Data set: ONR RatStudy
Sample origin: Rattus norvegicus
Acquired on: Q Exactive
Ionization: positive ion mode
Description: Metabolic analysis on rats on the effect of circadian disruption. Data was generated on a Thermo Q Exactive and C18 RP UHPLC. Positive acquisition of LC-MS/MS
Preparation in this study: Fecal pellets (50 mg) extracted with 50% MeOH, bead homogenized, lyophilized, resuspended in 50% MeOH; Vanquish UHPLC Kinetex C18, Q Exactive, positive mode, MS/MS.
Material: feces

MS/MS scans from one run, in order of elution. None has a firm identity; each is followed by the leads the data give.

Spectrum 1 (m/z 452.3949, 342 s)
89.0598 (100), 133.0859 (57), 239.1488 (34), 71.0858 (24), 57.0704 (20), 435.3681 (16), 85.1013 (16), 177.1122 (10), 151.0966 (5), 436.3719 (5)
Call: [M+NH4]+ of C24H50O6; a weak lead is CCCCCCCCCCCCCCOCCOCCOCCOCCOCCO or something close to it. Class: Organooxygen compounds.
Assigned peaks: 435.3681: C24H51O6+; 239.1488: C10H23O6+; 151.0966: C6H15O4+; 85.1013: C6H13+; 71.0858: C5H11+; 57.0704: C4H9+
Candidates for C24H50O6 [M+NH4]+, with the chance of each: 0.55 CCCCCCCCCCCCCCOCCOCCOCCOCCOCCO; 0.45 not listed

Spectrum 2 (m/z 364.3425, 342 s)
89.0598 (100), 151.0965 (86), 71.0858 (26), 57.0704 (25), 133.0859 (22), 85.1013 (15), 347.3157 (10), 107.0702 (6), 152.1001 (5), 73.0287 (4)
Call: [M+NH4]+ of C20H42O4; a weak lead is 2-[2-(2-tetradecoxyethoxy)ethoxy]ethanol, CCCCCCCCCCCCCCOCCOCCOCCO or something close to it. Class: Organooxygen compounds.
Assigned peaks: 347.3157: C20H43O4+; 151.0965: C6H15O4+; 107.0702: C4H11O3+; 85.1013: C6H13+; 73.0287: C3H5O2+; 71.0858: C5H11+; 57.0704: C4H9+
Candidates for C20H42O4 [M+NH4]+, with the chance of each: 0.59 2-[2-(2-tetradecoxyethoxy)ethoxy]ethanol, CCCCCCCCCCCCCCOCCOCCOCCO; 0.41 not listed

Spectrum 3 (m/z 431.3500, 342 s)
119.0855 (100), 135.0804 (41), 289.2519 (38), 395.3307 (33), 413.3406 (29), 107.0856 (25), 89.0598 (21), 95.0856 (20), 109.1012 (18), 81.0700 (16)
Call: Likely formula C28H46O3 ([M+H]+, ion C28H47O3+).
Assigned peaks: 413.3406: C28H45O2+; 395.3307: C28H43O+; 289.2519: C20H33O+; 135.0804: C9H11O+; 119.0855: C9H11+; 109.1012: C8H13+; 107.0856: C8H11+; 95.0856: C7H11+; 81.0700: C6H9+

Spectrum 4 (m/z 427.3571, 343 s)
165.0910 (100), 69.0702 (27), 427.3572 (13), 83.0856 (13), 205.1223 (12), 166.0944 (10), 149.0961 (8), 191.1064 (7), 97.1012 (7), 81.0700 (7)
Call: Likely formula C29H46O2 ([M+H]+, ion C29H47O2+). Class: Prenol lipids.
Assigned peaks: 427.3572: C29H47O2+ (precursor); 205.1223: C13H17O2+; 191.1064: C12H15O2+; 165.0910: C10H13O2+; 149.0961: C10H13O+; 97.1012: C7H13+; 83.0856: C6H11+; 81.0700: C6H9+; 69.0702: C5H9+
Candidates for C29H46O2 [M+H]+, with the chance of each: 0.49 CC(C)=CCCC(C)=CCCC(C)CCCC1(C)CCc2c(C)c(O)c(C)c(C)c2O1; 0.51 not listed

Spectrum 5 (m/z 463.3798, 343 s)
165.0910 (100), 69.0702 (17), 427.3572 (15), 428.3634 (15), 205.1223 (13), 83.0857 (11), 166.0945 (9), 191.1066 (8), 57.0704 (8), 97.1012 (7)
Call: [M+H]+ of C29H50O4; a weak lead is Cc1c(C)c2c(c(C)c1O)CCC(C)(CCCC(C)CCCC(C)(O)CCCC(C)(C)O)O2 or something close to it. Class: Prenol lipids.
Assigned peaks: 428.3634: C29H48O2+•; 427.3572: C29H47O2+; 205.1223: C13H17O2+; 191.1066: C12H15O2+; 165.0910: C10H13O2+; 97.1012: C7H13+; 83.0857: C6H11+; 69.0702: C5H9+; 57.0704: C4H9+
Candidates for C29H50O4 [M+H]+, with the chance of each: 0.15 Cc1c(C)c2c(c(C)c1O)CCC(C)(CCCC(C)CCCC(C)(O)CCCC(C)(C)O)O2; 0.05 Cc1c(C)c2c(c(C)c1O)CCC(C)(CCCC(C)CC(O)CC(C)CCCC(C)(C)O)O2; 0.80 not listed

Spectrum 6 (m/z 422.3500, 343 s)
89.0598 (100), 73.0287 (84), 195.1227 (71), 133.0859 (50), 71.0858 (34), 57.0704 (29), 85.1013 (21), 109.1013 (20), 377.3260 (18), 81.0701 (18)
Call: Likely formula C22H44O6 ([M+NH4]+, ion C22H48NO6+). Class: Carboxylic acids and derivatives.
Assigned peaks: 377.3260: C21H45O5+; 195.1227: C8H19O5+; 109.1013: C8H13+; 85.1013: C6H13+; 81.0701: C6H9+; 73.0287: C3H5O2+; 71.0858: C5H11+; 57.0704: C4H9+
Candidates for C22H44O6 [M+NH4]+, with the chance of each: 0.20 CCCCCCCCCCCCCOCCOCCOCCOCCOC=O (in silico); 0.80 not listed

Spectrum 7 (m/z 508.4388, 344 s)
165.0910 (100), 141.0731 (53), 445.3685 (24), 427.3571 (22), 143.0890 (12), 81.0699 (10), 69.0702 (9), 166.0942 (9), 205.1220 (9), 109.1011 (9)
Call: Tentative composition C31H58NO4+. This scan alone may not settle the call.
Assigned peaks: 445.3685: C29H49O3+; 427.3571: C29H47O2+; 205.1220: C13H17O2+; 165.0910: C10H13O2+; 109.1011: C8H13+; 81.0699: C6H9+; 69.0702: C5H9+

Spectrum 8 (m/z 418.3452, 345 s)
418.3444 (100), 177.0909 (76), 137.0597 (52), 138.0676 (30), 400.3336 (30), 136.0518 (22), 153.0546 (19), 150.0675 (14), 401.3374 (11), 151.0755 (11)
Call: Neutral losses: H2O to 400.3336. No formula scored well. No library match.

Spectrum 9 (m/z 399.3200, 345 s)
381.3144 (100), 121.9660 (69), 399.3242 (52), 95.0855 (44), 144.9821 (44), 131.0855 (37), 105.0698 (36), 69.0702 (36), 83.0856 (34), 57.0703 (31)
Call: Fragments with one fitting formula: 131.0855 C10H11+, 105.0698 C8H9+, 95.0855 C7H11+, 83.0856 C6H11+, 69.0702 C5H9+, 57.0703 C4H9+. No formula scored well. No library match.

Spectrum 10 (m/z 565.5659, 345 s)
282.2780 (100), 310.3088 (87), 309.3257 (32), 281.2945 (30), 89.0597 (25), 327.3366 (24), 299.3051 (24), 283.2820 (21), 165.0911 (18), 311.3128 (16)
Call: Likely N-[2-(hexadecanoylamino)ethyl]octadecanamide, CCCCCCCCCCCCCCCCCC(=O)NCCNC(=O)CCCCCCCCCCCCCCC or a close isomer (C36H72N2O2, [M+H]+).
Assigned peaks: 327.3366: C20H43N2O+; 310.3088: C20H40NO+; 309.3257: C20H41N2+; 299.3051: C18H39N2O+; 282.2780: C18H36NO+; 281.2945: C18H37N2+; 165.0911: C10H13O2+
Candidates for C36H72N2O2 [M+H]+, with the chance of each: 0.71 N-[2-(hexadecanoylamino)ethyl]octadecanamide, CCCCCCCCCCCCCCCCCC(=O)NCCNC(=O)CCCCCCCCCCCCCCC; 0.29 not listed

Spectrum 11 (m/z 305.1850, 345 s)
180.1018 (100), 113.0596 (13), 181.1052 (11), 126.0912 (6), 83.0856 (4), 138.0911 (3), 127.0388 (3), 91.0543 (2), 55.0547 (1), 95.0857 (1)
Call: Tentative formulas, best first: C17H25N2O3+ 0.75. The first would be C17H24N2O3 as [M+H]+. Under C17H25N2O3+: peaks explained: 180.1018 C10H14NO2+, 126.0912 C7H12NO+, 113.0596 C6H9O2+, 83.0856 C6H11+. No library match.

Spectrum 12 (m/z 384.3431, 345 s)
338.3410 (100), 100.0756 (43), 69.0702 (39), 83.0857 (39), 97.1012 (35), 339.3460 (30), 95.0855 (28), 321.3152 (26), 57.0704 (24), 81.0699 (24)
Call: Fragments with one fitting formula: 97.1012 C7H13+, 95.0855 C7H11+, 83.0857 C6H11+, 81.0699 C6H9+, 69.0702 C5H9+, 57.0704 C4H9+. No formula scored well. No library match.

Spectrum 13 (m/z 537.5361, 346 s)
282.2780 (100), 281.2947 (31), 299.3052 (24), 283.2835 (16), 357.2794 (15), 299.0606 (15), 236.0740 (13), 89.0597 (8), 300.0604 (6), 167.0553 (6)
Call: [M+H]+ of C34H68N2O2; a weak lead is N-[2-(hexadecanoylamino)ethyl]hexadecanamide, CCCCCCCCCCCCCCCC(=O)NCCNC(=O)CCCCCCCCCCCCCCC or something close to it. This scan alone may not settle the call.
Assigned peaks: 299.3052: C18H39N2O+; 282.2780: C18H36NO+; 281.2947: C18H37N2+
Candidates for C34H68N2O2 [M+H]+, with the chance of each: 0.60 N-[2-(hexadecanoylamino)ethyl]hexadecanamide, CCCCCCCCCCCCCCCC(=O)NCCNC(=O)CCCCCCCCCCCCCCC; 0.04 2-hexyl-N-[2-(2-hexyldecanoylamino)ethyl]decanamide, CCCCCCCCC(CCCCCC)C(=O)NCCNC(=O)C(CCCCCC)CCCCCCCC; 0.36 not listed

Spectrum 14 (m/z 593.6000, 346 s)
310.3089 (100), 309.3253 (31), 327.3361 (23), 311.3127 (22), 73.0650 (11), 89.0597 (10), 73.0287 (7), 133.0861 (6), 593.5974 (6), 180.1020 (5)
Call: Likely CCCCCCCCCCCCCCCCCC(=O)NCCNC(=O)CCCCCCCCCCCCCCCCC or a close isomer (C38H76N2O2, [M+H]+). Class: Fatty Acyls.
Assigned peaks: 593.5974: C38H77N2O2+ (precursor); 327.3361: C20H43N2O+; 310.3089: C20H40NO+; 309.3253: C20H41N2+; 73.0650: C4H9O+; 73.0287: C3H5O2+
Candidates for C38H76N2O2 [M+H]+, with the chance of each: 0.73 CCCCCCCCCCCCCCCCCC(=O)NCCNC(=O)CCCCCCCCCCCCCCCCC; 0.27 not listed

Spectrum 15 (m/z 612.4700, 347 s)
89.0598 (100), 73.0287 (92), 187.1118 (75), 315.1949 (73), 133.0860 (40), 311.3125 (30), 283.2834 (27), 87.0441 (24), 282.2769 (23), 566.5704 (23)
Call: Likely formula C31H62O10 ([M+NH4]+, ion C31H66NO10+). This scan alone may not settle the call.
Assigned peaks: 315.1949: C20H27O3+; 187.1118: C13H15O+; 133.0860: C6H13O3+; 89.0598: C4H9O2+; 87.0441: C4H7O2+; 73.0287: C3H5O2+

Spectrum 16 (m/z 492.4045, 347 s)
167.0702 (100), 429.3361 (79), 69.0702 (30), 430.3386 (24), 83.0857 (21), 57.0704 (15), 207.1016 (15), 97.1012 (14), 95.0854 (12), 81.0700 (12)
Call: Likely formula C30H50O4 ([M+NH4]+, ion C30H54NO4+).
Assigned peaks: 429.3361: C28H45O3+; 207.1016: C12H15O3+; 167.0702: C9H11O3+; 97.1012: C7H13+; 95.0854: C7H11+; 83.0857: C6H11+; 81.0700: C6H9+; 69.0702: C5H9+; 57.0704: C4H9+

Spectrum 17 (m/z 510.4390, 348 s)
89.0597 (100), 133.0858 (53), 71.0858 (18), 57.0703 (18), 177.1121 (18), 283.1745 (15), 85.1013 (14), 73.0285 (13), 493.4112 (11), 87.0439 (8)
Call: [M+NH4]+ of C27H56O7; a weak lead is CCCCCCCCCCCCCCCOCCOCCOCCOCCOCCOCCO or something close to it. Class: Organooxygen compounds.
Assigned peaks: 493.4112: C27H57O7+; 283.1745: C12H27O7+; 87.0439: C4H7O2+; 85.1013: C6H13+; 73.0285: C3H5O2+; 71.0858: C5H11+; 57.0703: C4H9+
Candidates for C27H56O7 [M+NH4]+, with the chance of each: 0.62 CCCCCCCCCCCCCCCOCCOCCOCCOCCOCCOCCO; 0.38 not listed

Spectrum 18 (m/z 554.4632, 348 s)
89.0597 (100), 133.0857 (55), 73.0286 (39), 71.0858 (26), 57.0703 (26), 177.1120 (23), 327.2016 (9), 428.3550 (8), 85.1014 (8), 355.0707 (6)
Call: [M+NH4]+ of C29H60O8; a weak lead is CCCCCCCCCCCCCCCOCCOCCOCCOCCOCCOCCOCCO or something close to it. Class: Organooxygen compounds.
Assigned peaks: 327.2016: C14H31O8+; 85.1014: C6H13+; 73.0286: C3H5O2+; 71.0858: C5H11+; 57.0703: C4H9+
Candidates for C29H60O8 [M+NH4]+, with the chance of each: 0.61 CCCCCCCCCCCCCCCOCCOCCOCCOCCOCCOCCOCCO; 0.39 not listed

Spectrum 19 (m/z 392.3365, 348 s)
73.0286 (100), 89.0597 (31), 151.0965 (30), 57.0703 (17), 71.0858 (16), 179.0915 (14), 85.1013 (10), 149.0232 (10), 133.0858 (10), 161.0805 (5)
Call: Likely formula C21H42O5 ([M+NH4]+, ion C21H46NO5+).
Assigned peaks: 179.0915: C7H15O5+; 161.0805: C7H13O4+; 151.0965: C6H15O4+; 85.1013: C6H13+; 73.0286: C3H5O2+; 71.0858: C5H11+; 57.0703: C4H9+
Candidates for C21H42O5 [M+NH4]+, with the chance of each: 0.17 CCCCCCCCCCCCCCOCCOCCOCCOC=O (in silico); 0.83 not listed

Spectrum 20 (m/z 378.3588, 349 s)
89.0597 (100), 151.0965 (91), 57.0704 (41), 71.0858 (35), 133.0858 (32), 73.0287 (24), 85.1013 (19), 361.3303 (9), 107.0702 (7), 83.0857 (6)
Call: [M+NH4]+ of C21H44O4; a weak lead is 2-[2-(2-pentadecoxyethoxy)ethoxy]ethanol, CCCCCCCCCCCCCCCOCCOCCOCCO or something close to it. Class: Organooxygen compounds.
Assigned peaks: 361.3303: C21H45O4+; 151.0965: C6H15O4+; 107.0702: C4H11O3+; 85.1013: C6H13+; 83.0857: C6H11+; 73.0287: C3H5O2+; 71.0858: C5H11+; 57.0704: C4H9+
Candidates for C21H44O4 [M+NH4]+, with the chance of each: 0.70 2-[2-(2-pentadecoxyethoxy)ethoxy]ethanol, CCCCCCCCCCCCCCCOCCOCCOCCO; 0.30 not listed

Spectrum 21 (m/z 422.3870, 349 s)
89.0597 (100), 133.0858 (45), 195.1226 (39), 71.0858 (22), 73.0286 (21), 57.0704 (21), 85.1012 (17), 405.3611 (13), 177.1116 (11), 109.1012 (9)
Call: Neutral losses: NH3 to 405.3611. Fragments with one fitting formula: 109.1012 C8H13+, 89.0597 C4H9O2+, 85.1012 C6H13+, 73.0286 C3H5O2+, 71.0858 C5H11+, 57.0704 C4H9+. Often a marker: 89.0597 (polyethylene glycol unit); isomers are possible. No formula scored well. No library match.

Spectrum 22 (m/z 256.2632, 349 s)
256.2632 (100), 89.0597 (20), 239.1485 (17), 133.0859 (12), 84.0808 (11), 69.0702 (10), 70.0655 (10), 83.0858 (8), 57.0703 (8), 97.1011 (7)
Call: Likely formula C16H33NO ([M+H]+, ion C16H34NO+).
Assigned peaks: 256.2632: C16H34NO+ (precursor); 97.1011: C7H13+; 84.0808: C5H10N+; 83.0858: C6H11+; 70.0655: C4H8N+; 69.0702: C5H9+; 57.0703: C4H9+

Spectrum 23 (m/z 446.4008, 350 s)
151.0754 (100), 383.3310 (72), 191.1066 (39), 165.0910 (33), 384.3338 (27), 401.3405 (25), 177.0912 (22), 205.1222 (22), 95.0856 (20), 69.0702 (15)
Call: Fragments with one fitting formula: 95.0856 C7H11+, 69.0702 C5H9+. Tentative formulas, best first: C29H52NO2+ 0.24. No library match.

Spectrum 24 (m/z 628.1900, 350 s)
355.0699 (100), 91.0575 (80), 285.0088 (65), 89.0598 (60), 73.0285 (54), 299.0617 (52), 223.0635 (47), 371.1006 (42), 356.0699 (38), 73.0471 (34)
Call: Likely siloxane background ion.

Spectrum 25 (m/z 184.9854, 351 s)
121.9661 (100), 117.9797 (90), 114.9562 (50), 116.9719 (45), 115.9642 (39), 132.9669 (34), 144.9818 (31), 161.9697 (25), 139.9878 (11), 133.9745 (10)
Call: Likely inorganic or metal-containing ion.

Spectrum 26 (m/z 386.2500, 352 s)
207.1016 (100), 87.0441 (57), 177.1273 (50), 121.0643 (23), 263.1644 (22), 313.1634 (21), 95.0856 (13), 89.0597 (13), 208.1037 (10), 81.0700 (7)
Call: Fragments with one fitting formula: 95.0856 C7H11+, 89.0597 C4H9O2+, 87.0441 C4H7O2+, 81.0700 C6H9+. No formula scored well. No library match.

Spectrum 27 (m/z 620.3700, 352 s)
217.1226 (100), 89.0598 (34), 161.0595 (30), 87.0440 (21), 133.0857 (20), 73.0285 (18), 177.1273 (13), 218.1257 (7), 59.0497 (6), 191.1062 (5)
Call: Fragments with one fitting formula: 89.0598 C4H9O2+, 87.0440 C4H7O2+, 73.0285 C3H5O2+, 59.0497 C3H7O+. Often a marker: 89.0598 (polyethylene glycol unit); isomers are possible. No formula scored well. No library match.

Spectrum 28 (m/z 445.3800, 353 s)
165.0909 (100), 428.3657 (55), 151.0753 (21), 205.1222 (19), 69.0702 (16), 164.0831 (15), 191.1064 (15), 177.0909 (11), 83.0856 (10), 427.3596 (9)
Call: Fragments with one fitting formula: 83.0856 C6H11+, 69.0702 C5H9+. No formula scored well. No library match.

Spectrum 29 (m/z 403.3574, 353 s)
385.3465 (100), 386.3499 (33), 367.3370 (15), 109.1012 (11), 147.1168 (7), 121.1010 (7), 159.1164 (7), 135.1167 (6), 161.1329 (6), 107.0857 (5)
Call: Tentative composition C27H47O2+.
Assigned peaks: 385.3465: C27H45O+; 367.3370: C27H43+; 161.1329: C12H17+; 159.1164: C12H15+; 147.1168: C11H15+; 135.1167: C10H15+; 109.1012: C8H13+; 107.0857: C8H11+
Candidates for C27H46O2 [M+H]+, with the chance of each: 0.27 7alpha-Hydroxycholesterol, CC(C)CCCC(C)C1CCC2C3C(O)C=C4CC(O)CCC4(C)C3CCC12C; 0.13 CC(C)CCCC(C)C1CCC2(O)C3CC=C4CC(O)CCC4(C)C3CCC12C; 0.08 5Alpha-Cholestan-3Beta-Ol-6-One, CC(C)CCCC(C)C1CCC2C3CC(=O)C4CC(O)CCC4(C)C3CCC12C; 0.05 CCCCCCCCC1CCC2C3CC(=O)C4CC(O)CCC4(C)C3CCC12C; 0.03 5a-hydroxy-6-ketocholestane, CC(C)CCCC(C)C1CCC2C3CC(=O)C4(O)CCCCC4(C)C3CCC12C; 0.44 not listed

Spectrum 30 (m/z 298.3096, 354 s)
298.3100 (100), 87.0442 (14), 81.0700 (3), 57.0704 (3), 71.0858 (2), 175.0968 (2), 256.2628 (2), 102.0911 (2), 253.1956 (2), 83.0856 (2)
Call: Likely formula C19H39NO ([M+H]+, ion C19H40NO+).

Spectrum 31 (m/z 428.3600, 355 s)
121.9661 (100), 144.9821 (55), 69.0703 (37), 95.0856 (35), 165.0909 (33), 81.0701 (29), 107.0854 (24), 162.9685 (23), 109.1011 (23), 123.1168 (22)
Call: Fragments with one fitting formula: 123.1168 C9H15+, 109.1011 C8H13+, 107.0854 C8H11+, 95.0856 C7H11+, 81.0701 C6H9+, 69.0703 C5H9+. No formula scored well. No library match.

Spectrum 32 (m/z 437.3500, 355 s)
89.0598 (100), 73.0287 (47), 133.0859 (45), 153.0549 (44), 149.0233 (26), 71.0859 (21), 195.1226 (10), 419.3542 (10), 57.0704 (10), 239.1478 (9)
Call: Fragments with one fitting formula: 153.0549 C8H9O3+, 89.0598 C4H9O2+, 73.0287 C3H5O2+, 71.0859 C5H11+, 57.0704 C4H9+. Often a marker: 89.0598 (polyethylene glycol unit); isomers are possible. No formula scored well. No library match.

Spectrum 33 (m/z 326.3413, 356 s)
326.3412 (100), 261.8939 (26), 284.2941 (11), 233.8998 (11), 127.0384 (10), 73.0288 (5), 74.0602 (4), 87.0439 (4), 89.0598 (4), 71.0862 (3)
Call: Composition C21H44NO+; not identified further. This scan alone may not settle the call.

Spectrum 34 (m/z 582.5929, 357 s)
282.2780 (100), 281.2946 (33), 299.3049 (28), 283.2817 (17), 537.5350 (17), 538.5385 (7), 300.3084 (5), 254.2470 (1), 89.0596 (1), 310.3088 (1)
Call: Likely N-[2-(hexadecanoylamino)ethyl]octadecanamide, CCCCCCCCCCCCCCCCCC(=O)NCCNC(=O)CCCCCCCCCCCCCCC or a close isomer (C36H72N2O2, [M+NH4]+).
Assigned peaks: 537.5350: C34H69N2O2+; 299.3049: C18H39N2O+; 282.2780: C18H36NO+; 281.2946: C18H37N2+
Candidates for C36H72N2O2 [M+NH4]+, with the chance of each: 0.72 N-[2-(hexadecanoylamino)ethyl]octadecanamide, CCCCCCCCCCCCCCCCCC(=O)NCCNC(=O)CCCCCCCCCCCCCCC; 0.28 not listed
